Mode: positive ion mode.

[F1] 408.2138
237.122:100[C12H17N2O3+] 166.087:88[C9H12NO2+] 143.118:86[C7H15N2O+] 120.081:71[C8H10N+] 86.096:61[C5H12N+] 242.149:40[C11H20N3O3+] 408.220:39 171.112:30[C8H15N2O2+] 216.136:27 215.139:26[C10H19N2O3+]
Call: Tentative composition C20H30N3O6+. (p = 0.55). RT 2.5 min.
Candidates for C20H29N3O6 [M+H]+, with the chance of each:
- Glu-Ile-Phe, CCC(C)C(NC(=O)C(N)CCC(=O)O)C(=O)NC(Cc1ccccc1)C(=O)O (9%)
- CCC(C)C(NC(=O)CNC(=O)C(C)O)C(=O)NC(Cc1ccccc1)C(=O)O (in silico) (3%)
- Leu-Glu-Phe, CC(C)CC(N)C(=O)NC(CCC(=O)O)C(=O)NC(Cc1ccccc1)C(=O)O (3%)
- other (85%)

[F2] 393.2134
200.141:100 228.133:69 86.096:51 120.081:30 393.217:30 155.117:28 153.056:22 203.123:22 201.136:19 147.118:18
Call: Fragments with one fitting formula: 147.118 C11H15+, 120.081 C8H10N+, 86.096 C5H12N+. Often a marker: 120.081 (phenylalanine immonium), 86.096 (leucine or isoleucine immonium); isomers are possible. Formula: undetermined. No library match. RT 2.5 min.

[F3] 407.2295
237.122:100[C12H17N2O3+] 407.231:93[C20H31N4O5+ (precursor)] 242.153:59 166.087:58[C9H12NO2+] 86.096:51[C5H12N+] 143.118:39[C7H15N2O+] 120.081:37[C8H10N+] 136.075:36[C8H10NO+] 277.155:32[C15H21N2O3+] 171.113:31[C8H15N2O2+]
Call: Tentative composition C20H31N4O5+. (p = 0.63). RT 2.5 min.
Candidates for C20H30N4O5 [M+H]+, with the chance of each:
- CC(NC(=O)C(C)NC(=O)C(N)C(C)C)C(=O)NC(Cc1ccccc1)C(=O)O (15%)
- CC(N)C(=O)NC(C(=O)NC(C)C(=O)NC(Cc1ccccc1)C(=O)O)C(C)C (7%)
- other (78%)

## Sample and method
Sample origin: Mus musculus
Instrument: Bruker impact HD (Q-TOF)
Sample metadata: material: cecum; time: embryonic day 17.5
Dataset: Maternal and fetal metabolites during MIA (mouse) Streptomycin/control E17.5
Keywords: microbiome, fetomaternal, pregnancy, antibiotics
